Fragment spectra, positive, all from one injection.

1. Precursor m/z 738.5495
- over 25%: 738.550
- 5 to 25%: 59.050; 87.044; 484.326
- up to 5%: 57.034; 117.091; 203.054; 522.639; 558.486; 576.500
Probably HexCer 34:1;O3, C40H77NO9, as [M+Na]+. Another ion of the same compound would help confirm this. Eluted at 394 s.
Peak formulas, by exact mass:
  57.034: C3H5O+
  59.050: C3H7O+
  87.044: C4H7O2+
  117.091: C6H13O2+
  203.054: C6H12NaO6+
  558.486: C34H65NNaO3+
  576.500: C36H66NO4+
  738.550: C40H77NNaO9+ (precursor)

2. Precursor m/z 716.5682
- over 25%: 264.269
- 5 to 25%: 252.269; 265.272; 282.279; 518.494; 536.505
Probably HexCer 34:1;O3, C40H77NO9, as [M+H]+. Eluted at 395 s.
Peak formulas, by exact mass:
  252.269: C17H34N+
  264.269: C18H34N+
  282.279: C18H36NO+
  518.494: C34H64NO2+
  536.505: C34H66NO3+

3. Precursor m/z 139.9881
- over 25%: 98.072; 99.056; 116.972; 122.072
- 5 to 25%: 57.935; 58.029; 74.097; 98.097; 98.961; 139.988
Reads as inorganic or metal-containing ion. A better scan would help confirm this. Eluted at 397 s.

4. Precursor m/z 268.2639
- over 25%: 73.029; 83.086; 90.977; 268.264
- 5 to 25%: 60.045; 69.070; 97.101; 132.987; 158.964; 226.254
Ion formula probably C17H34NO+. A better scan would help confirm this. Eluted at 397 s.

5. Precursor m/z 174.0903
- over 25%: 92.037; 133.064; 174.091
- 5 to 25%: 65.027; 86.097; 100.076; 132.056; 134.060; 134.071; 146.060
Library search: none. Formula: undetermined. Neutral losses: C2H4 to 146.060. By mass alone: 134.071 C7H8N3+, 100.076 C5H10NO+, 86.097 C5H12N+. Eluted at 397 s.

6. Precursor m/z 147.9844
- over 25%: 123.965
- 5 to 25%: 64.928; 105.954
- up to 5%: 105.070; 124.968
Reads as inorganic or metal-containing ion. Eluted at 398 s.

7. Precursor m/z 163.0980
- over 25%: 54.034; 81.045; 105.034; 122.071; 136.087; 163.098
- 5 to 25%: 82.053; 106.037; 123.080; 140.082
Composition C8H11N4+; not identified further. Eluted at 399 s.
Peak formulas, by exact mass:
  54.034: C3H4N+
  81.045: C4H5N2+ (loss of C4H6N2)
  122.071: C6H8N3+ (loss of C2H3N)
  123.080: C6H9N3+•
  136.087: C7H10N3+ (loss of HCN)
  163.098: C8H11N4+ (precursor)

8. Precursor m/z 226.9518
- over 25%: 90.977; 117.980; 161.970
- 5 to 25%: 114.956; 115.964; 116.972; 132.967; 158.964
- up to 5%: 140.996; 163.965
Reads as inorganic or metal-containing ion. Eluted at 400 s.

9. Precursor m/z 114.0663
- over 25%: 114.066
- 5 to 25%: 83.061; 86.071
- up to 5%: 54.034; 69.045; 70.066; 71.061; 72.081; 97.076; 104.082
Likely formula C4H7N3O ([M+H]+, ion C4H8N3O+). Eluted at 401 s.

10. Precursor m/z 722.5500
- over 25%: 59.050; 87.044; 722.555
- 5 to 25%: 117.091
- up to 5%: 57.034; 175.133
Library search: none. Formula: undetermined. By mass alone: 117.091 C6H13O2+, 87.044 C4H7O2+, 59.050 C3H7O+, 57.034 C3H5O+. Eluted at 401 s.

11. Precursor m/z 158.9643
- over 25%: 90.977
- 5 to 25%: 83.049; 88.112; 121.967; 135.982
Reads as inorganic or metal-containing ion. Eluted at 402 s.

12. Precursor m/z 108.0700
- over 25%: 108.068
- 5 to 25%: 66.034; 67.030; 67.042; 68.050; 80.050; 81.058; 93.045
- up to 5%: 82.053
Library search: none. Formula: undetermined. By mass alone: 93.045 C5H5N2+, 80.050 C5H6N+, 68.050 C4H6N+, 67.030 C3H3N2+, 66.034 C4H4N+. Eluted at 407 s.

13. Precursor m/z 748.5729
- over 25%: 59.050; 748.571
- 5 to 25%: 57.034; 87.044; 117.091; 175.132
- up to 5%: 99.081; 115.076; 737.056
Probably HexCer 36:2;O2, C42H79NO8, as [M+Na]+. Another ion of the same compound would help confirm this. Eluted at 407 s.
Peak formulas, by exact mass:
  57.034: C3H5O+
  59.050: C3H7O+
  87.044: C4H7O2+
  99.081: C6H11O+
  115.076: C6H11O2+
  117.091: C6H13O2+
  175.132: C9H19O3+
  748.571: C42H79NNaO8+ (precursor)

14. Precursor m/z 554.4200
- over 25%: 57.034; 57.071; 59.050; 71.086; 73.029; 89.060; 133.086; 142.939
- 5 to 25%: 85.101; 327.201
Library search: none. Formula: undetermined. By mass alone: 133.086 C6H13O3+, 89.060 C4H9O2+, 85.101 C6H13+, 73.029 C3H5O2+, 71.086 C5H11+, 59.050 C3H7O+, 57.071 C4H9+, 57.034 C3H5O+. Eluted at 408 s.

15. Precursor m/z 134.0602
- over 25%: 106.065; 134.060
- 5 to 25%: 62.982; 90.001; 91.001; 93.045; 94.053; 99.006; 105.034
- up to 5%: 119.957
Likely formula C8H7NO ([M+H]+, ion C8H8NO+). Eluted at 409 s.

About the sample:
Sample origin: Homo sapiens
Acquired on: Q Exactive
Method: C18 positive ESI, Q Exactive
Clinical group: healthy
Extract: methanol
Material: urine
Dataset: Amerindians UrbanizationGradient
Accession: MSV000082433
